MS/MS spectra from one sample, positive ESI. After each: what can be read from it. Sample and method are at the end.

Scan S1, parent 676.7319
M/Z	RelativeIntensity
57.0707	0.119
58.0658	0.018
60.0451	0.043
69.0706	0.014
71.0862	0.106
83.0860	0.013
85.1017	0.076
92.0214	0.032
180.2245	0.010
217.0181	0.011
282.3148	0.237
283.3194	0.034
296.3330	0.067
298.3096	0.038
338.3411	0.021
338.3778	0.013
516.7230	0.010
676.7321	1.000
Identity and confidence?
Fragments with one fitting formula: 85.1017 C6H13+, 83.0860 C6H11+, 71.0862 C5H11+, 69.0706 C5H9+, 60.0451 C2H6NO+. tR 1174 s.

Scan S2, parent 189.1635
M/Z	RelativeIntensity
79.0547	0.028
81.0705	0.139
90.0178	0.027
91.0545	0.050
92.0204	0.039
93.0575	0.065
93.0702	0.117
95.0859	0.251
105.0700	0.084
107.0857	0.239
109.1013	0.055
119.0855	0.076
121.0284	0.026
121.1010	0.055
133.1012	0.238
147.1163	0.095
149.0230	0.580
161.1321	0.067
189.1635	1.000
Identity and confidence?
Composition C14H21+; not identified further. tR 1170 s.
Peak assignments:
m/z 189.1635 C14H21+ precursor
m/z 161.1321 C12H17+ loss of C2H4
m/z 147.1163 C11H15+ loss of C3H6
m/z 133.1012 C10H13+ loss of C4H8
m/z 121.1010 C9H13+ loss of C5H8
m/z 119.0855 C9H11+ loss of C5H10
m/z 109.1013 C8H13+ loss of C6H8
m/z 107.0857 C8H11+ loss of C6H10
m/z 105.0700 C8H9+ loss of C6H12
m/z 95.0859 C7H11+ loss of C7H10
m/z 93.0702 C7H9+ loss of C7H12
m/z 91.0545 C7H7+ loss of C7H14
m/z 81.0705 C6H9+
m/z 79.0547 C6H7+

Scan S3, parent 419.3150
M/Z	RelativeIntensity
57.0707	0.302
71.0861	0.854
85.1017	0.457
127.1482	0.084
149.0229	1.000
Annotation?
Likely formula C26H42O4 ([M+H]+, ion C26H43O4+). tR 1174 s.
Possible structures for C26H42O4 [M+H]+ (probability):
Diisononyl phthalate, CC(C)CCCCCCOC(=O)c1ccccc1C(=O)OCCCCCCC(C)C: 0.30
Bis(3,5,5-trimethylhexyl) phthalate, CC(CCOC(=O)c1ccccc1C(=O)OCCC(C)CC(C)(C)C)CC(C)(C)C: 0.05
bis(2,4-dimethylheptyl) benzene-1,2-dicarboxylate, CCCC(C)CC(C)COC(=O)c1ccccc1C(=O)OCC(C)CC(C)CCC: 0.03
something else: 0.62
Peak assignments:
m/z 149.0229 C8H5O3+
m/z 127.1482 C9H19+
m/z 85.1017 C6H13+
m/z 71.0861 C5H11+
m/z 57.0707 C4H9+

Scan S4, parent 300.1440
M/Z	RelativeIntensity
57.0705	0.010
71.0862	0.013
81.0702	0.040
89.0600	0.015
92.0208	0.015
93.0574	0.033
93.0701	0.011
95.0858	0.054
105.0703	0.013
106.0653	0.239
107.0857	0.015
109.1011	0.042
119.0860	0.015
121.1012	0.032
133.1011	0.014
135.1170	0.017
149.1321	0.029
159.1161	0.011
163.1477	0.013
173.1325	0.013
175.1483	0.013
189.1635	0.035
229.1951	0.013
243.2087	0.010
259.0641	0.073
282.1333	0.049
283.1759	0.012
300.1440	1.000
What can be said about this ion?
Precursor loses H2O to 282.1333. Fragments with one fitting formula: 135.1170 C10H15+, 133.1011 C10H13+, 121.1012 C9H13+, 119.0860 C9H11+, 109.1011 C8H13+, 107.0857 C8H11+, 106.0653 C7H8N+, 105.0703 C8H9+, 95.0858 C7H11+, 89.0600 C4H9O2+, 81.0702 C6H9+, 71.0862 C5H11+. tR 1168 s.

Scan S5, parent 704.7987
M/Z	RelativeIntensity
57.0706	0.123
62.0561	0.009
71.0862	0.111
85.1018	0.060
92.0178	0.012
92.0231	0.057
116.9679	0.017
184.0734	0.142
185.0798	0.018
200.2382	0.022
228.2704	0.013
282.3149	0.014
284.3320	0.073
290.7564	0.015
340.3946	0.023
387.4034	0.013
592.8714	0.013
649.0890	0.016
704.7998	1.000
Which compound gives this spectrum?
Fragments with one fitting formula: 85.1018 C6H13+, 71.0862 C5H11+. tR 1170 s.

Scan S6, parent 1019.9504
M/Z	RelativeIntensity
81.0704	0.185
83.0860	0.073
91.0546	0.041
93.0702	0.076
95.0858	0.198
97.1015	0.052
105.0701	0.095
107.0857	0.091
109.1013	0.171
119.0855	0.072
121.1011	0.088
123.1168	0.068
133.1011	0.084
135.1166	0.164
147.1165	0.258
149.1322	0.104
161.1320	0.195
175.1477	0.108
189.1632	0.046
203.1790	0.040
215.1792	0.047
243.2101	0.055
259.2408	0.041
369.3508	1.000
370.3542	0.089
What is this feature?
Fragments with one fitting formula: 135.1166 C10H15+, 133.1011 C10H13+, 123.1168 C9H15+, 121.1011 C9H13+, 119.0855 C9H11+, 109.1013 C8H13+, 107.0857 C8H11+, 105.0701 C8H9+, 97.1015 C7H13+, 95.0858 C7H11+, 93.0702 C7H9+, 83.0860 C6H11+, 81.0704 C6H9+. tR 1167 s.

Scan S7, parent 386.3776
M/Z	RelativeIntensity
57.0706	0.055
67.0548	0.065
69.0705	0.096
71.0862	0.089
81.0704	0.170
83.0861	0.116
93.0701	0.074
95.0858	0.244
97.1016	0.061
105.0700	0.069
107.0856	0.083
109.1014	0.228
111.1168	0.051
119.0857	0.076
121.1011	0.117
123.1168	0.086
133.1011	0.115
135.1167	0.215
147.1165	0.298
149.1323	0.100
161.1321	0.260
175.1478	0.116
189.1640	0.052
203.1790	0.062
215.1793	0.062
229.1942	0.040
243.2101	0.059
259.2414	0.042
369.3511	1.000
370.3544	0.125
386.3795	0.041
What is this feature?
Composition C27H48N+; not identified further. Likely class: Steroids and steroid derivatives. tR 1167 s.
Peak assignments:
m/z 386.3795 C27H48N+ precursor
m/z 215.1793 C16H23+
m/z 203.1790 C15H23+
m/z 189.1640 C14H21+
m/z 175.1478 C13H19+
m/z 161.1321 C12H17+
m/z 149.1323 C11H17+
m/z 147.1165 C11H15+
m/z 135.1167 C10H15+
m/z 133.1011 C10H13+
m/z 123.1168 C9H15+
m/z 121.1011 C9H13+
m/z 119.0857 C9H11+
m/z 111.1168 C8H15+
m/z 109.1014 C8H13+
m/z 107.0856 C8H11+
m/z 105.0700 C8H9+
m/z 97.1016 C7H13+
m/z 95.0858 C7H11+
m/z 93.0701 C7H9+
m/z 83.0861 C6H11+
m/z 81.0704 C6H9+
m/z 71.0862 C5H11+
m/z 69.0705 C5H9+
m/z 67.0548 C5H7+
m/z 57.0706 C4H9+

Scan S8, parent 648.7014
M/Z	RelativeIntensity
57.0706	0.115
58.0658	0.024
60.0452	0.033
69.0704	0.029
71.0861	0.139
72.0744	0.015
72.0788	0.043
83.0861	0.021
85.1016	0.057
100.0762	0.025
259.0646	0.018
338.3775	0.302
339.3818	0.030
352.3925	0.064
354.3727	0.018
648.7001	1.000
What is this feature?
Fragments with one fitting formula: 100.0762 C5H10NO+, 85.1016 C6H13+, 83.0861 C6H11+, 71.0861 C5H11+, 69.0704 C5H9+, 58.0658 C3H8N+. tR 1172 s.

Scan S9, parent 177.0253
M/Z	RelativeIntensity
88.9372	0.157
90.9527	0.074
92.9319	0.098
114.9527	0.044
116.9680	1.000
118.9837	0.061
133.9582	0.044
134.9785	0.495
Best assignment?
Reads as inorganic or metal-containing ion. tR 1178 s.

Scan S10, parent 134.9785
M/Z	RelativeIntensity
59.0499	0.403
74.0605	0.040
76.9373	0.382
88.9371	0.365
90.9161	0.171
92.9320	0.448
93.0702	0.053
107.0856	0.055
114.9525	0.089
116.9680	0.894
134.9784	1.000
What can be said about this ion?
Reads as inorganic or metal-containing ion. tR 1175 s.

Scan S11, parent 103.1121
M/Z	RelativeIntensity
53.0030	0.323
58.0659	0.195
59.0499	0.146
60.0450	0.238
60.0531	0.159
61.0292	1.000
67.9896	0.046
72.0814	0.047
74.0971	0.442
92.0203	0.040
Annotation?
Fragments with one fitting formula: 74.0971 C4H12N+. tR 1174 s.

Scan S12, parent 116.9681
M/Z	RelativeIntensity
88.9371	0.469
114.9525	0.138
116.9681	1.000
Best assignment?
Reads as inorganic or metal-containing ion. tR 1168 s.

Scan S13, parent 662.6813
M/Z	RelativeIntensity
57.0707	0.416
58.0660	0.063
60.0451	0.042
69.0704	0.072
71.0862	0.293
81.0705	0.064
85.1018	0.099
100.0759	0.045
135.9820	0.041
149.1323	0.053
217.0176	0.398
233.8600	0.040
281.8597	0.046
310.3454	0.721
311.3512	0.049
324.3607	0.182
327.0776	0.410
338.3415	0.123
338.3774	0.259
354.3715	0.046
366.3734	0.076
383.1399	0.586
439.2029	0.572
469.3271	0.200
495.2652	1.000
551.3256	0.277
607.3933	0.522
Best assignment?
Fragments with one fitting formula: 149.1323 C11H17+, 85.1018 C6H13+, 81.0705 C6H9+, 71.0862 C5H11+, 69.0704 C5H9+. tR 1177 s.

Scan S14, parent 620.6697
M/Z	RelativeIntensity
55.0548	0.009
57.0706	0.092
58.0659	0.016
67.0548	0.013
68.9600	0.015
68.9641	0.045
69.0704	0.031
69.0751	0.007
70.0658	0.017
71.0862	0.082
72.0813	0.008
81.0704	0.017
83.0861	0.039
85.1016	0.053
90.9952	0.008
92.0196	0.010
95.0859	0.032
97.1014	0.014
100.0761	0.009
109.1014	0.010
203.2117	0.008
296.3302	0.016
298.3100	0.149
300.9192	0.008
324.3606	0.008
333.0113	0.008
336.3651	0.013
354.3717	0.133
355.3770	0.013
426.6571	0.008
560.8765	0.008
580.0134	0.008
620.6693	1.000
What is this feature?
Tentative composition C42H86NO+. tR 1177 s.
Possible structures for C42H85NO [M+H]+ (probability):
N-tricosylnonadecanamide, CCCCCCCCCCCCCCCCCCCCCCCNC(=O)CCCCCCCCCCCCCCCCCC: 0.17
something else: 0.83
Peak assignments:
m/z 620.6693 C42H86NO+ precursor
m/z 109.1014 C8H13+
m/z 100.0761 C5H10NO+
m/z 97.1014 C7H13+
m/z 95.0859 C7H11+
m/z 85.1016 C6H13+
m/z 83.0861 C6H11+
m/z 81.0704 C6H9+
m/z 72.0813 C4H10N+
m/z 71.0862 C5H11+
m/z 70.0658 C4H8N+
m/z 69.0704 C5H9+
m/z 67.0548 C5H7+
m/z 58.0659 C3H8N+
m/z 57.0706 C4H9+
m/z 55.0548 C4H7+

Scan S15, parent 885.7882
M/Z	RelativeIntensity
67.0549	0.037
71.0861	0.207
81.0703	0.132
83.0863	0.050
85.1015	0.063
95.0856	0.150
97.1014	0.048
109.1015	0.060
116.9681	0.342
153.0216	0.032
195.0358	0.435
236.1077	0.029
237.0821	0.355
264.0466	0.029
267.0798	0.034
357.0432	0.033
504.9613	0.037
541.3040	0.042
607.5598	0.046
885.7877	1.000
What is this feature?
Composition C55H106NaO6+; not identified further. A better scan would help confirm this. tR 1171 s.

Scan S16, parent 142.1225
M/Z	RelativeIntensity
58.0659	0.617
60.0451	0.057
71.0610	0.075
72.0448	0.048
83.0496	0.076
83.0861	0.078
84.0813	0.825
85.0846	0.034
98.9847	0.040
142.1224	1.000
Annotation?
Likely formula C8H15NO ([M+H]+, ion C8H16NO+). tR 1173 s.
Peak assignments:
m/z 142.1224 C8H16NO+ precursor
m/z 84.0813 C5H10N+ loss of C3H6O
m/z 83.0861 C6H11+ loss of C2H5NO
m/z 83.0496 C5H7O+ loss of C3H9N
m/z 72.0448 C3H6NO+ loss of C5H10
m/z 60.0451 C2H6NO+ loss of C6H10
m/z 58.0659 C3H8N+ loss of C5H8O

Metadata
Species: Homo sapiens
Mass spectrometer: Q-Exactive MS
Study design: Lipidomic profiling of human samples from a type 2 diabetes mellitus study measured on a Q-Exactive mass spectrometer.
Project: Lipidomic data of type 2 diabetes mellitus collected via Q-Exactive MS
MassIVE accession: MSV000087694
